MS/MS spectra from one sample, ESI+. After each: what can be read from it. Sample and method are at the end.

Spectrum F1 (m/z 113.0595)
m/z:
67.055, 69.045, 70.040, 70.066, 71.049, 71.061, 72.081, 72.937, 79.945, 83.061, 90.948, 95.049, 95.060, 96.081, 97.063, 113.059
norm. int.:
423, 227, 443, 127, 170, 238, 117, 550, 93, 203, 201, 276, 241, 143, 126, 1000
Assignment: Neutral losses: H2O to 95.049, C2H2O to 71.049, CH2O2 to 67.055. Low-mass fragments fit 95.049 C6H7O+, 83.061 C4H7N2+, 71.061 C3H7N2+, 71.049 C4H7O+, 70.040 C2H4N3+, 69.045 C3H5N2+, 67.055 C5H7+. Retention 8.8 min.

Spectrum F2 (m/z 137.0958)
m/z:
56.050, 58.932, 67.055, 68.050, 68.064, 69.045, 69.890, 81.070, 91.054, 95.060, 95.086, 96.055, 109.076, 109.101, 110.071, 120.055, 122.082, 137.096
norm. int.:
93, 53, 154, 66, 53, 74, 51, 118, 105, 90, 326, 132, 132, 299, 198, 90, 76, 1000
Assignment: The ion is C9H13O+. Retention 9.2 min.

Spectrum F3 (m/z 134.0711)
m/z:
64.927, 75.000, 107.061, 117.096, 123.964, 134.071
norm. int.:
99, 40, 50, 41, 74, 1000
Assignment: Tentative composition C7H8N3+. Retention 10.1 min.

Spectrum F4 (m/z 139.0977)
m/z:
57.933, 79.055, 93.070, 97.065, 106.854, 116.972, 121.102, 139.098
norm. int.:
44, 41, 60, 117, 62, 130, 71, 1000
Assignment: Tentative composition C6H11N4+. Retention 10.2 min.

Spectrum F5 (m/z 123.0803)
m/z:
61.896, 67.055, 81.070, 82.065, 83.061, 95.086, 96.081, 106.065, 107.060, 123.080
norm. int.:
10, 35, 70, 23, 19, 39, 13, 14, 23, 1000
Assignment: C8H11O+; most likely C8H10O as [M+H]+. No structure assigned. This scan alone may not settle the call. Retention 11.1 min.
Candidates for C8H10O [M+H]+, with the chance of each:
  2-Phenylethanol, OCCc1ccccc1: 15%
  4-Ethylphenol, CCc1ccc(O)cc1: 5%
  2,6-Xylenol, Cc1cccc(C)c1O: 4%
  2-Methylbenzyl alcohol, Cc1ccccc1CO: 4%
  3,4-Xylenol, Cc1ccc(O)cc1C: 3%
  not listed: 69%
Assigned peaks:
  67.055 = C5H7+ loss of C3H4O
  81.070 = C6H9+ loss of C2H2O
  95.086 = C7H11+ loss of CO
  123.080 = C8H11O+ (precursor)

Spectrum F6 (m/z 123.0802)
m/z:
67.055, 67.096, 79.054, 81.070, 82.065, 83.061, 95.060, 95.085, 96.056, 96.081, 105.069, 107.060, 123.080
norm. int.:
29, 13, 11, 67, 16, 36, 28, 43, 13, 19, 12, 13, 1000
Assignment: C8H11O+; most likely C8H10O as [M+H]+. No structure assigned. This scan alone may not settle the call. Retention 11.6 min.
Candidates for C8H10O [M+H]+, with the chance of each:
  2-Phenylethanol, OCCc1ccccc1: 15%
  4-Ethylphenol, CCc1ccc(O)cc1: 5%
  2,6-Xylenol, Cc1cccc(C)c1O: 4%
  2-Methylbenzyl alcohol, Cc1ccccc1CO: 4%
  3,4-Xylenol, Cc1ccc(O)cc1C: 3%
  not listed: 69%
Assigned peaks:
  67.055 = C5H7+ loss of C3H4O
  79.054 = C6H7+ loss of C2H4O
  81.070 = C6H9+ loss of C2H2O
  95.085 = C7H11+ loss of CO
  105.069 = C8H9+ loss of H2O
  123.080 = C8H11O+ (precursor)

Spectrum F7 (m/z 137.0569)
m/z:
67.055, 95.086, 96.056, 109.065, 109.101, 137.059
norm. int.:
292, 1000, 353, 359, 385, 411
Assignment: Tentative composition C6H10NaO2+. Possibly formed in the source. Retention 11.7 min.

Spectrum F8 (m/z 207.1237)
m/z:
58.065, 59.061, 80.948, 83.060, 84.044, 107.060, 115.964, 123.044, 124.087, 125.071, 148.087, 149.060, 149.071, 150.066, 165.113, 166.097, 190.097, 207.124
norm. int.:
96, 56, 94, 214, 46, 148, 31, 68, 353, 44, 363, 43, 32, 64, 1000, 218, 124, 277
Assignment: C10H15N4O+; most likely C10H14N4O as [M+H]+. No structure assigned. Retention 11.8 min.
Assigned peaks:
  58.065 = C3H8N+
  59.061 = C2H7N2+
  83.060 = C4H7N2+
  84.044 = C4H6NO+
  107.060 = C6H7N2+
  124.087 = C6H10N3+ loss of C4H5NO
  125.071 = C6H9N2O+ loss of C4H6N2
  148.087 = C8H10N3+ loss of C2H5NO
  150.066 = C7H8N3O+ loss of C3H7N
  165.113 = C8H13N4+ loss of C2H2O
  166.097 = C8H12N3O+ loss of C2H3N
  207.124 = C10H15N4O+ (precursor)

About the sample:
Mass spectrometer: Q Exactive
Study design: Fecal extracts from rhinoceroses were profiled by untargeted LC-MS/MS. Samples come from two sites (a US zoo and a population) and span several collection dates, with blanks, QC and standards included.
Run type: blank
Method: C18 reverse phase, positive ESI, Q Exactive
Title: SD Zoo - Rhino fecal samples 2019
MassIVE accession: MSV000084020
